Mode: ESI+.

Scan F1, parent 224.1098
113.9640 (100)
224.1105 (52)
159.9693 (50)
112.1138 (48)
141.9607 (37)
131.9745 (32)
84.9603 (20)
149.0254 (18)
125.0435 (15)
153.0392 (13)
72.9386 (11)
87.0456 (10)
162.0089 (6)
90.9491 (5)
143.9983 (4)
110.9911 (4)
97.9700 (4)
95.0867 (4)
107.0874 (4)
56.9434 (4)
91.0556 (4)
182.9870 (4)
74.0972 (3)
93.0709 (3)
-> By mass alone: 87.0456 C4H7O2+. RT 147 s.

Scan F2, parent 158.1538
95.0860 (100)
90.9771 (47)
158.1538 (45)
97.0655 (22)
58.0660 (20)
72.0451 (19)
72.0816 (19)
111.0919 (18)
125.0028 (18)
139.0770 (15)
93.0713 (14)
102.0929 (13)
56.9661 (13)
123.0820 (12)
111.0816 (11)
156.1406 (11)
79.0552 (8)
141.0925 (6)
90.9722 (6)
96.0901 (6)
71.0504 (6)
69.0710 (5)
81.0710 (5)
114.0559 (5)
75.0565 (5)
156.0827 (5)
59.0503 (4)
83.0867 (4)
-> C9H20NO+; most likely C9H19NO as [M+H]+. No structure assigned. RT 152 s.

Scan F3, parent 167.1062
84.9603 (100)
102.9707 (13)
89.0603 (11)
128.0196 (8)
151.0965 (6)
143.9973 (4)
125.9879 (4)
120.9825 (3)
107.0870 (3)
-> Best ion formula, uncertain: C10H15O2+. May be an in-source fragment. Some main peaks are unassigned, so the spectrum may be mixed. RT 154 s.

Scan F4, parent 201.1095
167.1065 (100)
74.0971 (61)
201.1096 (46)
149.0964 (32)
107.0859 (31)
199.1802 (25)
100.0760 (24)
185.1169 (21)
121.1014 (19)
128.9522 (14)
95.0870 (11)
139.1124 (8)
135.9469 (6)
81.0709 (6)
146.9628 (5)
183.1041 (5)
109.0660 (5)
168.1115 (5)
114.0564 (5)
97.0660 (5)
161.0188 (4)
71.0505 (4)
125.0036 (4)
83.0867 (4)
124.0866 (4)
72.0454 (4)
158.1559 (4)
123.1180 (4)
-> Best ion formula, uncertain: C8H18NaO4+. This ion alone may not settle the call. Some main peaks are unassigned, so the spectrum may be mixed. RT 156 s.

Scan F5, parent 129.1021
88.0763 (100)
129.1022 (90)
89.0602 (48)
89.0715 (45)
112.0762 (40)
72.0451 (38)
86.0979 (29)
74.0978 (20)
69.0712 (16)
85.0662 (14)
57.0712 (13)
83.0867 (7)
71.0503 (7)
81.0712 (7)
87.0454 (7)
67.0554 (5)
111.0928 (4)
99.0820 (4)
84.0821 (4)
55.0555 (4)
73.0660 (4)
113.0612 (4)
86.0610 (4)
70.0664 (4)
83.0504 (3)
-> Losses from the precursor: NH3 to 112.0762, HNCO to 86.0979. By mass alone: 89.0715 C3H9N2O+, 88.0763 C4H10NO+, 86.0979 C5H12N+, 85.0662 C5H9O+, 83.0867 C6H11+, 81.0712 C6H9+, 74.0978 C4H12N+, 72.0451 C3H6NO+, 69.0712 C5H9+, 67.0554 C5H7+, 57.0712 C4H9+. Commonly read as 86.0979 (leucine or isoleucine immonium), though other structures fit. RT 156 s.

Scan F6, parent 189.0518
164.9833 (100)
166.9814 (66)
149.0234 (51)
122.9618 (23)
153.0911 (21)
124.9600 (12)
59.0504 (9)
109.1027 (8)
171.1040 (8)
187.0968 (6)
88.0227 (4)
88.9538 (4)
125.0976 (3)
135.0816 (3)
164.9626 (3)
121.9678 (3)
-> By mass alone: 59.0504 C3H7O+. RT 169 s.

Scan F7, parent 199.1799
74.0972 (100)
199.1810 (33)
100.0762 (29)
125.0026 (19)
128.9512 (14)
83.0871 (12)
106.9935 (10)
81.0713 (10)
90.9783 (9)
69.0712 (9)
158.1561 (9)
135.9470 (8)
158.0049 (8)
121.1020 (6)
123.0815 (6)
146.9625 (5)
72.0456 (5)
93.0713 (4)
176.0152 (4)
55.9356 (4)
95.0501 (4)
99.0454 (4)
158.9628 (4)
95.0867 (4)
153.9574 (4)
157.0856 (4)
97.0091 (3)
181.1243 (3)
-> C11H23N2O+; most likely C11H22N2O as [M+H]+. No structure assigned. Confidence 0.90. RT 173 s.
Peaks: 69.0712: C5H9+ (loss of C6H14N2O); 72.0456: C3H6NO+ (loss of C8H17N); 74.0972: C4H12N+ (loss of C7H11NO); 81.0713: C6H9+ (loss of C5H14N2O); 83.0871: C6H11+ (loss of C5H12N2O); 93.0713: C7H9+ (loss of C4H14N2O); 95.0501: C6H7O+ (loss of C5H16N2); 100.0762: C5H10NO+ (loss of C6H13N); 121.1020: C9H13+ (loss of C2H10N2O); 158.1561: C9H20NO+ (loss of C2H3N); 199.1810: C11H23N2O+ precursor
Possible structures for C11H22N2O [M+H]+ (probability): 36% 3-cyclohexyl-1,1-diethylurea, CCN(CC)C(=O)NC1CCCCC1; 64% none of these

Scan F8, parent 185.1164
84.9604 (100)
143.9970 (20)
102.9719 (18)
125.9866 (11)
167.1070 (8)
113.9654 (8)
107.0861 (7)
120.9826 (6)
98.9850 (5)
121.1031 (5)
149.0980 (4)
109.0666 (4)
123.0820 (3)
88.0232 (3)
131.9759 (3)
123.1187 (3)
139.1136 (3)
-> Best ion formula, uncertain: C10H17O3+. This ion alone may not settle the call. Some main peaks are unassigned, so the spectrum may be mixed. RT 177 s.

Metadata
Study organism: Law enforcement seizures, Powder
Study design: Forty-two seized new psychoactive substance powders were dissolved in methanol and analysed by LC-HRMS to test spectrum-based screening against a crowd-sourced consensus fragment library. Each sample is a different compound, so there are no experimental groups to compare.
Extract: methanol
Material: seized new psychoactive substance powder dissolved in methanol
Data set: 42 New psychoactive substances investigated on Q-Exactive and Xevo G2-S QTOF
